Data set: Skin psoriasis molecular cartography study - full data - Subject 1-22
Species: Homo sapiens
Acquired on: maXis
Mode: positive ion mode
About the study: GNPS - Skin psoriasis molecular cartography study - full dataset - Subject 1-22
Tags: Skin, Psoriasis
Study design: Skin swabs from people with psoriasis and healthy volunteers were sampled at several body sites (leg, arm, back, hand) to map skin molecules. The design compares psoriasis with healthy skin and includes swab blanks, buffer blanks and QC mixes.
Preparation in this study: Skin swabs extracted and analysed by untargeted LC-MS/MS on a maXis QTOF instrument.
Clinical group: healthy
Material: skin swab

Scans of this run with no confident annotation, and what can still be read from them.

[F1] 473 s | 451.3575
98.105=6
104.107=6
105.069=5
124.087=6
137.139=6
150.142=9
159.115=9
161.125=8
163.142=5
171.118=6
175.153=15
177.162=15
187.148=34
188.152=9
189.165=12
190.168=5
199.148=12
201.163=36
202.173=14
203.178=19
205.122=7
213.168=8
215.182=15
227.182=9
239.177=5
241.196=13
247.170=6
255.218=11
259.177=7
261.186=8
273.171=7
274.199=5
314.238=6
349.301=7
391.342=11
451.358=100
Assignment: Best ion formula, uncertain: C31H47O2+.

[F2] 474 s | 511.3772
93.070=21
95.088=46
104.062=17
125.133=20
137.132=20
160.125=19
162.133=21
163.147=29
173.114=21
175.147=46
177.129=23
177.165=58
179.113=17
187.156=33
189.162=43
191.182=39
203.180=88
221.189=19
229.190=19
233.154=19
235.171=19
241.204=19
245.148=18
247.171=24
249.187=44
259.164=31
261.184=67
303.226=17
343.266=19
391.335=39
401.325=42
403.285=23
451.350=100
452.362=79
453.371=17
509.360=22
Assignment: Best ion formula, uncertain: C33H51O4+.
Fragment ions: m/z 93.070 C7H9+ | m/z 104.062 C8H8+• | m/z 125.133 C9H17+ | m/z 137.132 C10H17+ | m/z 160.125 C12H16+• | m/z 163.147 C12H19+ | m/z 175.147 C13H19+ | m/z 177.165 C13H21+ | m/z 189.162 C14H21+ | m/z 203.180 C15H23+ | m/z 221.189 C15H25O+ | m/z 233.154 C15H21O2+ | m/z 235.171 C15H23O2+ | m/z 247.171 C16H23O2+ | m/z 261.184 C17H25O2+ | m/z 391.335 C29H43+ | m/z 403.285 C25H39O4+ | m/z 452.362 C31H48O2+• | m/z 453.371 C31H49O2+ (loss of C2H2O2)

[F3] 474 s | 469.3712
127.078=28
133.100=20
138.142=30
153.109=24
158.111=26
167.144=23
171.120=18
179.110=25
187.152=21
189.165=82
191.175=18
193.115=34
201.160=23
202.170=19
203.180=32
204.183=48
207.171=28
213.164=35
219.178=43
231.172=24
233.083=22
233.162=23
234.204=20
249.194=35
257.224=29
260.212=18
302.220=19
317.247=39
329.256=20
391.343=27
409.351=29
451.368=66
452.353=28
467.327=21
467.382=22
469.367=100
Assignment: The ion is C31H49O3+. A better scan would help confirm this. Much of the strong signal is not assigned to this ion.

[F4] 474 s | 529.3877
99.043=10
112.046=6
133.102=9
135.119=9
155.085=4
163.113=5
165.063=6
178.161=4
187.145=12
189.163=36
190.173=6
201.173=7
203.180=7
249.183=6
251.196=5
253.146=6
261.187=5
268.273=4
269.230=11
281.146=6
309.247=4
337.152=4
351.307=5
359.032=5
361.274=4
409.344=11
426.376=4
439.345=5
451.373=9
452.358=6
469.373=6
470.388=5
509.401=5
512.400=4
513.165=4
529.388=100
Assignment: Best ion formula, uncertain: C33H53O5+.

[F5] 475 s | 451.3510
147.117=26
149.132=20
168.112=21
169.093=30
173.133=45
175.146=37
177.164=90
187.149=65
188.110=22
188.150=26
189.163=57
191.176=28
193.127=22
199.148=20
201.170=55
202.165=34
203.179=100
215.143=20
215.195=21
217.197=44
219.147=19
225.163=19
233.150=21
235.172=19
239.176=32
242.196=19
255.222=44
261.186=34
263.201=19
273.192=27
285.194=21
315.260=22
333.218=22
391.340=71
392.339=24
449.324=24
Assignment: Small ions: 173.133 C13H17+, 149.132 C11H17+, 147.117 C11H15+.

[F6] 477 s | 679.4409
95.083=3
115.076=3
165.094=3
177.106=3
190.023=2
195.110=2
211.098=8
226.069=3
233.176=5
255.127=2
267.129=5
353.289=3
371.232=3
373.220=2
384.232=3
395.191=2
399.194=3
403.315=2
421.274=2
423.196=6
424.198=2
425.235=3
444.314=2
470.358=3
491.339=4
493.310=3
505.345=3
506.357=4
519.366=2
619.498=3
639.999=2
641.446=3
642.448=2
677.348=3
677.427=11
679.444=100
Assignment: The ion is C36H64NaO10+. A better scan would help confirm this.

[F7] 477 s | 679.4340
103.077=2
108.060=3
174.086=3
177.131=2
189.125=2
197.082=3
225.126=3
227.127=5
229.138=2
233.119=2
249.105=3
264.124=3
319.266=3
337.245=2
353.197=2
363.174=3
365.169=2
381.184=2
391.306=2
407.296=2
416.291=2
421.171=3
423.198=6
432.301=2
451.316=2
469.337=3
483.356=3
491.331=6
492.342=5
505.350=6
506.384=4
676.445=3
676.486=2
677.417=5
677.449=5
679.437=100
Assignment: The ion is C36H64NaO10+. A better scan would help confirm this.

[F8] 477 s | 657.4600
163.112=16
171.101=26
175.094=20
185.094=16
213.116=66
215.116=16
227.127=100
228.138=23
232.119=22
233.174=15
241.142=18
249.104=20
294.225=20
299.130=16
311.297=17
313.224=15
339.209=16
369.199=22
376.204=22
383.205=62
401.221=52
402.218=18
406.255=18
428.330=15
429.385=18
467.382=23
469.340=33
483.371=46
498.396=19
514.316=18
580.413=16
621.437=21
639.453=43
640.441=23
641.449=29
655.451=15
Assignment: Best ion formula, uncertain: C36H65O10+. A better scan would help confirm this.
